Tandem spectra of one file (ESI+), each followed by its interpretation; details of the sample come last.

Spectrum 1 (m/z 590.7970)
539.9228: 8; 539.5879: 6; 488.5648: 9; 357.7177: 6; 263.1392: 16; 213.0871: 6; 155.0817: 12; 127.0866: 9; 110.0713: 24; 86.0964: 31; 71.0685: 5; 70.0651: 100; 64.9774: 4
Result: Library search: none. No formula scored well. Small ions: 155.0817 C7H11N2O2+, 127.0866 C6H11N2O+, 110.0713 C5H8N3+, 86.0964 C5H12N+, 70.0651 C4H8N+. Often a marker: 110.0713 (histidine immonium), 86.0964 (leucine or isoleucine immonium), 70.0651 (proline immonium); isomers are possible.

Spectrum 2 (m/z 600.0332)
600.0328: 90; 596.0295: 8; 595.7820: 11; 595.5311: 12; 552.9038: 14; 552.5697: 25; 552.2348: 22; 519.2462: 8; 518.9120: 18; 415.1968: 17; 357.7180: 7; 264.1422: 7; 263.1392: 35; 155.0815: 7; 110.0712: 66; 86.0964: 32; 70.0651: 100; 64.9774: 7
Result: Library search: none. No formula scored well. Small ions: 155.0815 C7H11N2O2+, 110.0712 C5H8N3+, 86.0964 C5H12N+, 70.0651 C4H8N+. Often a marker: 110.0712 (histidine immonium), 86.0964 (leucine or isoleucine immonium), 70.0651 (proline immonium); isomers are possible.

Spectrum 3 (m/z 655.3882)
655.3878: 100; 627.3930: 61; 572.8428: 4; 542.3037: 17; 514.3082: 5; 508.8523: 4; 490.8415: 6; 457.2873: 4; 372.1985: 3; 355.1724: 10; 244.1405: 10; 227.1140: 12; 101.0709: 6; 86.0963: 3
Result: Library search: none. No formula scored well. Losses from the precursor: CO to 627.3930. Small ions: 101.0709 C4H9N2O+.

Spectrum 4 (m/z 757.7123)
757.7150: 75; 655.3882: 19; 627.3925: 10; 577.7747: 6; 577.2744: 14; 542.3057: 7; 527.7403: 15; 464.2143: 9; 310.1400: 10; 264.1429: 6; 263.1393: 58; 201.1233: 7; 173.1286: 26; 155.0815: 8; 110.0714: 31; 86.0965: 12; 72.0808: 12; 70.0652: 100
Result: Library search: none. No formula scored well. Small ions: 173.1286 C8H17N2O2+, 155.0815 C7H11N2O2+, 110.0714 C5H8N3+, 86.0965 C5H12N+, 72.0808 C4H10N+, 70.0652 C4H8N+. Often a marker: 110.0714 (histidine immonium), 70.0652 (proline immonium); isomers are possible.

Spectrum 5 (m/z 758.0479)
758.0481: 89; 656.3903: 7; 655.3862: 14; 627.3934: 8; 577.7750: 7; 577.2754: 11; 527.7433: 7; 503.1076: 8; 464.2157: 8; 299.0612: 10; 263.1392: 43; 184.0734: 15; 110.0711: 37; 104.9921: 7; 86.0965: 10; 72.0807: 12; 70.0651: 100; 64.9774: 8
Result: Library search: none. No formula scored well. Small ions: 110.0711 C5H8N3+, 86.0965 C5H12N+, 72.0807 C4H10N+, 70.0651 C4H8N+. Often a marker: 110.0711 (histidine immonium), 70.0651 (proline immonium); isomers are possible.

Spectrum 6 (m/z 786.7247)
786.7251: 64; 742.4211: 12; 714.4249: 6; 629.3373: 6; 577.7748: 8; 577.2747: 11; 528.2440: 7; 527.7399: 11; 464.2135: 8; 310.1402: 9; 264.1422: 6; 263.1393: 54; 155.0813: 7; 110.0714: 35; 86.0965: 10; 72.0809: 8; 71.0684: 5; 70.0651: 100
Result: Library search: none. No formula scored well. Small ions: 155.0813 C7H11N2O2+, 110.0714 C5H8N3+, 86.0965 C5H12N+, 72.0809 C4H10N+, 70.0651 C4H8N+. Often a marker: 110.0714 (histidine immonium), 70.0651 (proline immonium); isomers are possible.

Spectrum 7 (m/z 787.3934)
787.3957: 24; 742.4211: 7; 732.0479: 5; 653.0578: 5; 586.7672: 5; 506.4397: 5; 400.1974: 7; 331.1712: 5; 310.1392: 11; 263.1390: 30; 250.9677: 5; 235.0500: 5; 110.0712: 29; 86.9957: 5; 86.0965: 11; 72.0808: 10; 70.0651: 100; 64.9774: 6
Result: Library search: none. No formula scored well. Small ions: 110.0712 C5H8N3+, 86.0965 C5H12N+, 72.0808 C4H10N+, 70.0651 C4H8N+. Often a marker: 110.0712 (histidine immonium), 70.0651 (proline immonium); isomers are possible.

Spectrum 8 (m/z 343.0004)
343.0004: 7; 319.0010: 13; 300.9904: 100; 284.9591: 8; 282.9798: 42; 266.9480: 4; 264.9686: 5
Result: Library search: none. No formula scored well. Losses from the precursor: C2H2O to 300.9904, C2H4O2 to 282.9798.

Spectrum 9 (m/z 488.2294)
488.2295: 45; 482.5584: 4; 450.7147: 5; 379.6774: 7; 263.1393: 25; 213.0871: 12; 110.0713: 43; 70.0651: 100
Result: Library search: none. No formula scored well. Small ions: 110.0713 C5H8N3+, 70.0651 C4H8N+. Often a marker: 110.0713 (histidine immonium), 70.0651 (proline immonium); isomers are possible.

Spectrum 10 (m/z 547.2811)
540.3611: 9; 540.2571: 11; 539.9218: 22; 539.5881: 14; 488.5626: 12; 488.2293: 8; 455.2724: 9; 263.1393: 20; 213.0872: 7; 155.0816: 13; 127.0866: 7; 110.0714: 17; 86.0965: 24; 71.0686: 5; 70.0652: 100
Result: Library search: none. No formula scored well. Small ions: 155.0816 C7H11N2O2+, 127.0866 C6H11N2O+, 110.0714 C5H8N3+, 86.0965 C5H12N+, 70.0652 C4H8N+. Often a marker: 110.0714 (histidine immonium), 86.0965 (leucine or isoleucine immonium), 70.0652 (proline immonium); isomers are possible.

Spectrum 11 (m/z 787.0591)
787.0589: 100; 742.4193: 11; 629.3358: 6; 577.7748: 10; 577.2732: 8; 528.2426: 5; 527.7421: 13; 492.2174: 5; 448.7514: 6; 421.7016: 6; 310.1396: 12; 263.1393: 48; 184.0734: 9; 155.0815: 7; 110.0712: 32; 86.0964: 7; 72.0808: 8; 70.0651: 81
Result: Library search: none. No formula scored well. Small ions: 155.0815 C7H11N2O2+, 110.0712 C5H8N3+, 86.0964 C5H12N+, 72.0808 C4H10N+, 70.0651 C4H8N+. Often a marker: 110.0712 (histidine immonium), 70.0651 (proline immonium); isomers are possible.

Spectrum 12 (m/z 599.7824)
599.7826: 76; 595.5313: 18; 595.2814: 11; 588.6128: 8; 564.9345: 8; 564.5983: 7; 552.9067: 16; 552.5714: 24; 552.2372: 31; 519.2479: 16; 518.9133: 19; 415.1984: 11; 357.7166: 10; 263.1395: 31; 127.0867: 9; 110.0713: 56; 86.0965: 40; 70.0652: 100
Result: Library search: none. No formula scored well. Small ions: 127.0867 C6H11N2O+, 110.0713 C5H8N3+, 86.0965 C5H12N+, 70.0652 C4H8N+. Often a marker: 110.0713 (histidine immonium), 86.0965 (leucine or isoleucine immonium), 70.0652 (proline immonium); isomers are possible.

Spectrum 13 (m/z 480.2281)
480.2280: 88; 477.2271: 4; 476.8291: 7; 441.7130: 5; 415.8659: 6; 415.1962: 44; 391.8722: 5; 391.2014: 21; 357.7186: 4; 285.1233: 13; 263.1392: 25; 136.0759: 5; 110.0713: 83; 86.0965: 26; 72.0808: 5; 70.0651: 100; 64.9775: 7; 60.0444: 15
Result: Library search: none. No formula scored well. Small ions: 110.0713 C5H8N3+, 86.0965 C5H12N+, 72.0808 C4H10N+, 70.0651 C4H8N+, 60.0444 C2H6NO+. Often a marker: 110.0713 (histidine immonium), 86.0965 (leucine or isoleucine immonium), 70.0651 (proline immonium); isomers are possible.

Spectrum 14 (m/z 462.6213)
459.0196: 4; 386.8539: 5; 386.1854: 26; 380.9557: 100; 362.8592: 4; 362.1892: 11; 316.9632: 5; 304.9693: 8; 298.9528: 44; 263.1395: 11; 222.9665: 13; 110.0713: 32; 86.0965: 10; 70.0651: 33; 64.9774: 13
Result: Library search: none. No formula scored well. Small ions: 110.0713 C5H8N3+, 86.0965 C5H12N+, 70.0651 C4H8N+. Often a marker: 110.0713 (histidine immonium), 70.0651 (proline immonium); isomers are possible.

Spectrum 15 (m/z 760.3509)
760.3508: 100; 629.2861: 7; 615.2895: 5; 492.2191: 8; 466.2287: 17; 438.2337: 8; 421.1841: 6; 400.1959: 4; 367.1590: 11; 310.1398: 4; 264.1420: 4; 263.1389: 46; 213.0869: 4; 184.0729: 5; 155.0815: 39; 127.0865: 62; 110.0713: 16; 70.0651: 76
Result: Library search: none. No formula scored well. Small ions: 155.0815 C7H11N2O2+, 127.0865 C6H11N2O+, 110.0713 C5H8N3+, 70.0651 C4H8N+. Often a marker: 110.0713 (histidine immonium), 70.0651 (proline immonium); isomers are possible.

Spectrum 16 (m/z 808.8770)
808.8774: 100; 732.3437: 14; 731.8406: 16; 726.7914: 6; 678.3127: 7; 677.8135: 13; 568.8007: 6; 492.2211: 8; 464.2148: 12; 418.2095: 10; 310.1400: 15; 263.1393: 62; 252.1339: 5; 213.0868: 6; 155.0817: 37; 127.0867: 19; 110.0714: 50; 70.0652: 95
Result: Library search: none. No formula scored well. Small ions: 155.0817 C7H11N2O2+, 127.0867 C6H11N2O+, 110.0714 C5H8N3+, 70.0652 C4H8N+. Often a marker: 110.0714 (histidine immonium), 70.0652 (proline immonium); isomers are possible.

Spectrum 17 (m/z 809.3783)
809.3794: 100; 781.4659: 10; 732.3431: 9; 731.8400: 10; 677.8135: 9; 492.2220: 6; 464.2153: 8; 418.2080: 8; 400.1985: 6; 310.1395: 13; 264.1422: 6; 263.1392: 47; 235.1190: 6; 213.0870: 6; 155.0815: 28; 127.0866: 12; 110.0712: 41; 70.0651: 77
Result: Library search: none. No formula scored well. Small ions: 155.0815 C7H11N2O2+, 127.0866 C6H11N2O+, 110.0712 C5H8N3+, 70.0651 C4H8N+. Often a marker: 110.0712 (histidine immonium), 70.0651 (proline immonium); isomers are possible.

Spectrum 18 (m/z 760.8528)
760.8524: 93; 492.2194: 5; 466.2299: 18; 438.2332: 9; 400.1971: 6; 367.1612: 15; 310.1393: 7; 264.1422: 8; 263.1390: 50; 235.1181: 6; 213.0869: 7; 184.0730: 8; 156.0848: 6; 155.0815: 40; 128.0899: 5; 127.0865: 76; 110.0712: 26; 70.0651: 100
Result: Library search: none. No formula scored well. Small ions: 155.0815 C7H11N2O2+, 127.0865 C6H11N2O+, 110.0712 C5H8N3+, 70.0651 C4H8N+. Often a marker: 110.0712 (histidine immonium), 70.0651 (proline immonium); isomers are possible.

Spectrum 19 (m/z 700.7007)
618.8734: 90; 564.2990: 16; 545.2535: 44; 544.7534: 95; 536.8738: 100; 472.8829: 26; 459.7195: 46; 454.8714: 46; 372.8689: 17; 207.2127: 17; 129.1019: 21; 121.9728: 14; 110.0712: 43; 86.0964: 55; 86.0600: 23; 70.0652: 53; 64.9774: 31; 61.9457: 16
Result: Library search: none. No formula scored well. Small ions: 129.1019 C6H13N2O+, 110.0712 C5H8N3+, 86.0964 C5H12N+, 86.0600 C4H8NO+, 70.0652 C4H8N+. Often a marker: 110.0712 (histidine immonium), 86.0964 (leucine or isoleucine immonium), 70.0652 (proline immonium); isomers are possible.

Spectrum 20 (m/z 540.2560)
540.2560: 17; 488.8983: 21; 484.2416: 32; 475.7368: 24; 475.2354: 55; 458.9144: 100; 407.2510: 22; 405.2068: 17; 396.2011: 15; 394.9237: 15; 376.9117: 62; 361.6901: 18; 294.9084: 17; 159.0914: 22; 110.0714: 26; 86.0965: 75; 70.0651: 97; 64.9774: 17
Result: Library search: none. No formula scored well. Small ions: 159.0914 C10H11N2+, 110.0714 C5H8N3+, 86.0965 C5H12N+, 70.0651 C4H8N+. Often a marker: 159.0914 (tryptophan immonium), 110.0714 (histidine immonium), 86.0965 (leucine or isoleucine immonium); isomers are possible.

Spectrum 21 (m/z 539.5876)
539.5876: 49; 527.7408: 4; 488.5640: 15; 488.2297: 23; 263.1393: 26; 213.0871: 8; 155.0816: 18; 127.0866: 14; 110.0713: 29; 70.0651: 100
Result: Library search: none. No formula scored well. Small ions: 155.0816 C7H11N2O2+, 127.0866 C6H11N2O+, 110.0713 C5H8N3+, 70.0651 C4H8N+. Often a marker: 110.0713 (histidine immonium), 70.0651 (proline immonium); isomers are possible.

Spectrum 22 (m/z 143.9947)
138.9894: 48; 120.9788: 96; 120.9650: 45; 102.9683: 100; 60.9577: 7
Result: Likely inorganic or metal-containing ion.

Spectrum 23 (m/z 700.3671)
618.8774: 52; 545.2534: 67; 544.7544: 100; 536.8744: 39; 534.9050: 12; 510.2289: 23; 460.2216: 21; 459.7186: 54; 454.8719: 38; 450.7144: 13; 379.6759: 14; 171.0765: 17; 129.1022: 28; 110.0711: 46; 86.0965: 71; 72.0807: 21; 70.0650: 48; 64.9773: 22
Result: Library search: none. No formula scored well. Small ions: 171.0765 C7H11N2O3+, 129.1022 C6H13N2O+, 110.0711 C5H8N3+, 86.0965 C5H12N+, 72.0807 C4H10N+, 70.0650 C4H8N+. Often a marker: 110.0711 (histidine immonium), 86.0965 (leucine or isoleucine immonium), 70.0650 (proline immonium); isomers are possible.

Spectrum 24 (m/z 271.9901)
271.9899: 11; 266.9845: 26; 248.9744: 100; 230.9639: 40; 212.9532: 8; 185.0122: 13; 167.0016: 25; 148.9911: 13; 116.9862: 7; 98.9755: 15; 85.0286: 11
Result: Likely metal adduct ion.

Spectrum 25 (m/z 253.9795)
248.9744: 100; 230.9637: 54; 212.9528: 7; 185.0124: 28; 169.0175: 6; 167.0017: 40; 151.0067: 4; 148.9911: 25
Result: Likely metal adduct ion.
